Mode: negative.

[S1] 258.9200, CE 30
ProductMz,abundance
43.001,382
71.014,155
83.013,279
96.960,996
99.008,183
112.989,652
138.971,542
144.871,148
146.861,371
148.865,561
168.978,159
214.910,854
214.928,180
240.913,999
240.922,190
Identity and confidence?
Likely inorganic or metal-containing ion. (p = 0.80). Retention time: 159 s.

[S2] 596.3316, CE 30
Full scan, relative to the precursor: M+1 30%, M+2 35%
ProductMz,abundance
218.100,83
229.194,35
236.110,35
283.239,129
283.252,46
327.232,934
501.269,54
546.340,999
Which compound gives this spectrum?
Assigned ions: 327.232 C22H31O2-, 283.239 C21H31-. Tentatively LDGCC 22:6, CCC=CCC=CCC=CCC=CCC=CCC=CCCC(=O)OCC(O)COC(OCC[N+](C)(C)C)C(=O)[O-] or a related isomer (C32H51NO7, [M+Cl]-). (p = 0.52). Retention time: 160 s.

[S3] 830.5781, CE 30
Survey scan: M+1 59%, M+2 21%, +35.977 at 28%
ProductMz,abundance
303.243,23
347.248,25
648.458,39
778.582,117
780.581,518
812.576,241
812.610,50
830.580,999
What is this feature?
Losses from the precursor: H2O to 812.576. Tentative composition C45H83NO10P-. The selected precursor is its M+2 isotope peak. Retention time: 160 s.

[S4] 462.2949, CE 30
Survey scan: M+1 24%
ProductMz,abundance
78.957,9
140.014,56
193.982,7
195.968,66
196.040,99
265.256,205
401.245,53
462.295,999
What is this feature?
Ion C23H45NO6P-, likely [M-H]- of C23H46NO6P; structure open. Likely class: Glycerophospholipids. (p = 0.96). Retention time: 161 s.

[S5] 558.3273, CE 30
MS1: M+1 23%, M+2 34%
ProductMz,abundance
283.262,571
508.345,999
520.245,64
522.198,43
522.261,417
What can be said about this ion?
Tentative composition C26H54ClNO7P-. Retention time: 162 s.

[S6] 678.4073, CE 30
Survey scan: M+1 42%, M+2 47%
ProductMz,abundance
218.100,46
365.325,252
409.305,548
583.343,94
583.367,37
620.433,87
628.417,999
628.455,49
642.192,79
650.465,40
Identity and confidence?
Main product ions: 583.343 C32H52ClO7-, 409.305 C22H46ClO4-. Tentatively CCC=CCC=CCC=CCC=CCC=CCC=CCC=CCCCCCC(=O)OCC(O)COC(OCC[N+](C)(C)C)C(=O)[O-] or a related isomer (C38H61NO7, [M+Cl]-). (p = 0.63). Retention time: 162 s.

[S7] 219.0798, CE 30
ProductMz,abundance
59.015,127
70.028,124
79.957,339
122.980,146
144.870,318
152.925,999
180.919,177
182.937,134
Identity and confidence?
Fragments with one fitting formula: 70.028 C3H4NO-, 59.015 C2H3O2-. The spectrum may be mixed. Retention time: 163 s.

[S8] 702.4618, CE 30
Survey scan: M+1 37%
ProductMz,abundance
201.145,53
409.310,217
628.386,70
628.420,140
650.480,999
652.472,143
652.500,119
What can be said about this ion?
Tentative composition C40H64NO9-. A better scan would help confirm this. Much of the strong signal is not assigned to this ion. Retention time: 163 s.

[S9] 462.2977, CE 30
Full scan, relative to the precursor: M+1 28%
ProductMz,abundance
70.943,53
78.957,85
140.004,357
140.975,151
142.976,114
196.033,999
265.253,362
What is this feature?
Ranked ion formulas (unconfirmed): C23H45NO6P-, score 0.59. Top candidate: [M-H]- of C23H46NO6P. Retention time: 164 s.

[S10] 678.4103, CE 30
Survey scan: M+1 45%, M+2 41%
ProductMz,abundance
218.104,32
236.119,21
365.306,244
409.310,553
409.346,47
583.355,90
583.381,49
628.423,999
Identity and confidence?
Fragments: 628.423 C37H58NO7-, 365.306 C23H41O3-. Tentatively CCC=CCC=CCC=CCC=CCC=CCC=CCC=CCCCCCC(=O)OCC(O)COC(OCC[N+](C)(C)C)C(=O)[O-] or a related isomer (C38H61NO7, [M+Cl]-). (p = 0.64). Retention time: 164 s.

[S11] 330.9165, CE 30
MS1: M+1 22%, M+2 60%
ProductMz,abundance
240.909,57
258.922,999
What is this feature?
Likely metal adduct ion. (p = 0.61). Retention time: 164 s.

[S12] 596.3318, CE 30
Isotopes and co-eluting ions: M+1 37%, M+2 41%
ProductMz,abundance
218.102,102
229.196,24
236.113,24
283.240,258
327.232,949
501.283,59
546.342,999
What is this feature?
Fragments: 546.342 C31H48NO7-, 327.232 C22H31O2-, 283.240 C21H31-, 218.102 C9H16NO5-. Tentatively LDGCC 22:6, CCC=CCC=CCC=CCC=CCC=CCC=CCCC(=O)OCC(O)COC(OCC[N+](C)(C)C)C(=O)[O-] or a related isomer (C32H51NO7, [M+Cl]-). (p = 0.52). Retention time: 164 s.

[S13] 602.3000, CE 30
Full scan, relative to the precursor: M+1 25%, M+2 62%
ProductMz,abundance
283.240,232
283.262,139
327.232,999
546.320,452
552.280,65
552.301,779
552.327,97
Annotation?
A weak lead: LPC 22:6, C30H50NO7P, [M+Cl]-. (p = 0.65). Retention time: 164 s.

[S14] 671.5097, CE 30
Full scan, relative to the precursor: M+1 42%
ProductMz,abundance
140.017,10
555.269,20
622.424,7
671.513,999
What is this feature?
Tentative composition C37H72N2O6P-. Retention time: 164 s.

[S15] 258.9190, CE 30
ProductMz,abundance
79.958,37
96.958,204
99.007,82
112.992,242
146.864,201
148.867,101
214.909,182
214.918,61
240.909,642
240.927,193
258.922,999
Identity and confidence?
Likely inorganic or metal-containing ion. (p = 0.80). Retention time: 165 s.

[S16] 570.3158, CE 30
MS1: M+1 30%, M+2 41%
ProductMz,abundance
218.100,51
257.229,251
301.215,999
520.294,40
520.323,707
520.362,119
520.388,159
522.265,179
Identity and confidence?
Ranked ion formulas (unconfirmed): C29H49NO8P-, score 0.37; C30H49ClNO7-, score 0.08. Retention time: 167 s.

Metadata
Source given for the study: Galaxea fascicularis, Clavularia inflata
MS platform: ABI Sciex 6600 TripleTOF
Run details: time: 72 h; treatment: control (27 °C); material: whole coral holobiont; method: HILIC, negative mode; chromatography: HILIC; ACQUITY UPLC BEH Amide (100 x 2.1mm,1.7um)
Study: Lineage-Specific Thermal Tolerance Mechanisms in Stony and Soft Corals: Insights from Photophysiology and Metabolomics
